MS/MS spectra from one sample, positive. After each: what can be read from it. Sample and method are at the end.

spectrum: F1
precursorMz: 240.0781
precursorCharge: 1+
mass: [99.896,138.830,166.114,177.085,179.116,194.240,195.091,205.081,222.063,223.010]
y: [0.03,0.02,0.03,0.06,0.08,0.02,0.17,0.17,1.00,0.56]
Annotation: Ion formula C12H15ClNO2+; adduct and structure open. This scan alone may not settle the call. Some main peaks are unassigned, so the spectrum may be mixed. Eluted at 310 s.

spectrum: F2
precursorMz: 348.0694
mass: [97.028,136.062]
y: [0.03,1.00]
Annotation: Tentatively adenosine 5'-monophosphate, Nc1ncnc2c1ncn2C1OC(COP(=O)(O)O)C(O)C1O or a related isomer (C10H14N5O7P, [M+H]+). Eluted at 304 s.
Chance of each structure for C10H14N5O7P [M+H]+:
adenosine 5'-monophosphate, Nc1ncnc2c1ncn2C1OC(COP(=O)(O)O)C(O)C1O, p=0.48
2'-Adenylic acid, Nc1ncnc2c1ncn2C1OC(CO)C(O)C1OP(=O)(O)O, p=0.09
3'-AMP, Nc1ncnc2c1ncn2C1OC(CO)C(OP(=O)(O)O)C1O, p=0.05
Alpha-adenosine monophosphate, Nc1ncnc2ncn(C3OC(COP(=O)(O)O)C(O)C3O)c12, p=0.04
none of these, p=0.34
Fragment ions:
136.062 C5H6N5+

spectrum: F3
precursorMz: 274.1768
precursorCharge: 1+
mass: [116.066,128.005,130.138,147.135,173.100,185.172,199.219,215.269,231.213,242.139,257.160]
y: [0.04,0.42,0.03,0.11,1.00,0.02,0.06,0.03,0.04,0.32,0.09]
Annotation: Tentative composition C12H24N3O4+. This scan alone may not settle the call. Some main peaks are unassigned, so the spectrum may be mixed. Eluted at 259 s.

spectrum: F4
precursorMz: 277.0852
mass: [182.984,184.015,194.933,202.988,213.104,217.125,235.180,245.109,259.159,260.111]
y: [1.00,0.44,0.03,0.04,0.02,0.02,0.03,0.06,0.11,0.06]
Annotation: Ion formula C18H13O3+; adduct and structure open. This scan alone may not settle the call. Some main peaks are unassigned, so the spectrum may be mixed. Eluted at 262 s.

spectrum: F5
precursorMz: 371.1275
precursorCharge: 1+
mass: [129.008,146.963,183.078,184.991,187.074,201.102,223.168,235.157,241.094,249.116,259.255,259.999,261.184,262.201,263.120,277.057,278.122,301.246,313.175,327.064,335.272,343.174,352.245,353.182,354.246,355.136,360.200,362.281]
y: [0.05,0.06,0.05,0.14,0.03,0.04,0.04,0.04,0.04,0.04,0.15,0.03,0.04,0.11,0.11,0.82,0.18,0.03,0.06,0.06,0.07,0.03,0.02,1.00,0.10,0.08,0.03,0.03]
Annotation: Tentative composition C24H19O4+. This scan alone may not settle the call. Some main peaks are unassigned, so the spectrum may be mixed. Eluted at 279 s.

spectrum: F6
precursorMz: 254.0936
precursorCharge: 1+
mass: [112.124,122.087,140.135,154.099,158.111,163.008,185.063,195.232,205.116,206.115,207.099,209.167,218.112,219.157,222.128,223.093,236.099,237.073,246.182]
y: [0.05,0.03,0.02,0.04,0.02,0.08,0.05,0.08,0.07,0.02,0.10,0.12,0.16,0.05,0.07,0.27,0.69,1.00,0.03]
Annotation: Ion formula C13H17ClNO2+; adduct and structure open. This scan alone may not settle the call. Some main peaks are unassigned, so the spectrum may be mixed. Eluted at 309 s.

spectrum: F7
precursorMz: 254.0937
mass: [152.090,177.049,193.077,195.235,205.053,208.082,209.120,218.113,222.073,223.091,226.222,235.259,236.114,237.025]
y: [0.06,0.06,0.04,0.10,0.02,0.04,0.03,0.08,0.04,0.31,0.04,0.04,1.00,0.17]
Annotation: Ion formula C13H17ClNO2+; adduct and structure open. This scan alone may not settle the call. Some main peaks are unassigned, so the spectrum may be mixed. Eluted at 253 s.

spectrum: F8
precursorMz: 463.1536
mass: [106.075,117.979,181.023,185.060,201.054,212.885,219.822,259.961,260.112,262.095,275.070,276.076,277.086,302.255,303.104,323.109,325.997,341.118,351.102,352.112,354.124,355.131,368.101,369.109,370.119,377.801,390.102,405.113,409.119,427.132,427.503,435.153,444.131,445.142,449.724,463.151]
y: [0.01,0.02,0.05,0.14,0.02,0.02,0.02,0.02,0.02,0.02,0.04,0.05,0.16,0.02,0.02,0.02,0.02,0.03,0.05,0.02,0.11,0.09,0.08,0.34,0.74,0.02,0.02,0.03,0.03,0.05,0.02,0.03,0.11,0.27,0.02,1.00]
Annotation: Neutral losses: H2O to 445.142. Formula candidates: C22H27N2O7S+, score 0.09. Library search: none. Eluted at 303 s.

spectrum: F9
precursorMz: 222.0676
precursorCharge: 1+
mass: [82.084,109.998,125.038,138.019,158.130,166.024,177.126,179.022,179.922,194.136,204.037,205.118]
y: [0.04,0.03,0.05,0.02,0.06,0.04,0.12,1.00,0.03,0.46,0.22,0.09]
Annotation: Ion formula C12H13ClNO+; adduct and structure open. This scan alone may not settle the call. Some main peaks are unassigned, so the spectrum may be mixed. Eluted at 242 s.

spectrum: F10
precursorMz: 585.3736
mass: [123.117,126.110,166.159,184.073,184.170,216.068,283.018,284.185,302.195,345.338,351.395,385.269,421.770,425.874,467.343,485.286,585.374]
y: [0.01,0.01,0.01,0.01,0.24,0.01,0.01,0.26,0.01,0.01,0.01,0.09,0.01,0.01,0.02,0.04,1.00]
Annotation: Formula candidates: C30H53N2O9+, score 0.12. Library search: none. Eluted at 294 s.

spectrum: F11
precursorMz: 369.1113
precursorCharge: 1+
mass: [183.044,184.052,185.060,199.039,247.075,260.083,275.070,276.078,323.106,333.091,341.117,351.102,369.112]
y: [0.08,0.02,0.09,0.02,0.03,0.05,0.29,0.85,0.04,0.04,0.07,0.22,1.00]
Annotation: C24H17O4+; most likely C24H16O4 as [M+H]+. No structure assigned. Eluted at 265 s.
Fragment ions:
183.044 C12H7O2+
185.060 C12H9O2+
275.070 C18H11O3+
276.078 C18H12O3+•
323.106 C23H15O2+
333.091 C24H13O2+
341.117 C23H17O3+
351.102 C24H15O3+
369.112 C24H17O4+ (precursor)

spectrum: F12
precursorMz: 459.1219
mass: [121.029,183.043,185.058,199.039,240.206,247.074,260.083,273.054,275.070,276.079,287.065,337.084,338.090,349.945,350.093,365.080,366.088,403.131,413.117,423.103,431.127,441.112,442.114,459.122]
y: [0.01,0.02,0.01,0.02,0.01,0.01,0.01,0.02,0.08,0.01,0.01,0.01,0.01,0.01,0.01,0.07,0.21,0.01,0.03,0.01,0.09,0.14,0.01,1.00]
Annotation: Tentative composition C30H19O5+. Eluted at 282 s.
Fragment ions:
183.043 C12H7O2+
199.039 C12H7O3+
275.070 C18H11O3+
337.084 C23H13O3+
365.080 C24H13O4+
366.088 C24H14O4+•
403.131 C28H19O3+
413.117 C29H17O3+
431.127 C29H19O4+
441.112 C30H17O4+
459.122 C30H19O5+ (precursor)

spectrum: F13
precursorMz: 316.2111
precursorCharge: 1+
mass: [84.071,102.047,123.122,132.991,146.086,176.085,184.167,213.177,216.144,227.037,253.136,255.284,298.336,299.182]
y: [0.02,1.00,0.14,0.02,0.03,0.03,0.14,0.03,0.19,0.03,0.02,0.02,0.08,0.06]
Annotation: Ion formula C16H30NO5+; adduct and structure open. This scan alone may not settle the call. Eluted at 276 s.
Fragment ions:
102.047 C8H6+•

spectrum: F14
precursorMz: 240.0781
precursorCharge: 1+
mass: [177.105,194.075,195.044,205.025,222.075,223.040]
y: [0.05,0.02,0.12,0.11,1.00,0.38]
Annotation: Ion formula C12H15ClNO2+; adduct and structure open. This scan alone may not settle the call. Some main peaks are unassigned, so the spectrum may be mixed. Eluted at 246 s.

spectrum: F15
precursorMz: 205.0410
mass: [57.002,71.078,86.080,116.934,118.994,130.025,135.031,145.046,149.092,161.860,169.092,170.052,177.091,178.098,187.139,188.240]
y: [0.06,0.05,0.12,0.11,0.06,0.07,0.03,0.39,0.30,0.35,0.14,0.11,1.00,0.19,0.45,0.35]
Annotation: Ion formula C12H10ClO+; adduct and structure open. This scan alone may not settle the call. Some main peaks are unassigned, so the spectrum may be mixed. Eluted at 265 s.

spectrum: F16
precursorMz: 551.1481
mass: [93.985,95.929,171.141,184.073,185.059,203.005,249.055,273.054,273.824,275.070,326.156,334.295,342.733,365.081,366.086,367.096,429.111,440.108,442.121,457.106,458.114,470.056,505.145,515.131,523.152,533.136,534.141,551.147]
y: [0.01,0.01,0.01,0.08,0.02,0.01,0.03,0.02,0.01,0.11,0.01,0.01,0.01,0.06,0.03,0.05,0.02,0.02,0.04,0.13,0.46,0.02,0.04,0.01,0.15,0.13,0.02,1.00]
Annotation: Neutral losses: CO to 523.152. Formula candidates: C24H27N2O13+, score 0.72. If right, neutral C24H26N2O13, [M+H]+. Assuming C24H27N2O13+: fragments: 533.136 C24H25N2O12+, 523.152 C23H27N2O12+, 505.145 C23H25N2O11+, 457.106 C18H21N2O12+, 429.111 C17H21N2O11+, 367.096 C12H19N2O11+, 365.081 C12H17N2O11+, 185.059 C12H9O2+. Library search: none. Eluted at 301 s.

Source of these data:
Sample origin: Papio anubis
Mass spectrometer: LTQ Orbitrap Velos (Thermo Scientific)
Run details: material: fetal cardiac tissue
Project: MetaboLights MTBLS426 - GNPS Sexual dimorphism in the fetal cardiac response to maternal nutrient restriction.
Keywords: Papio anubis
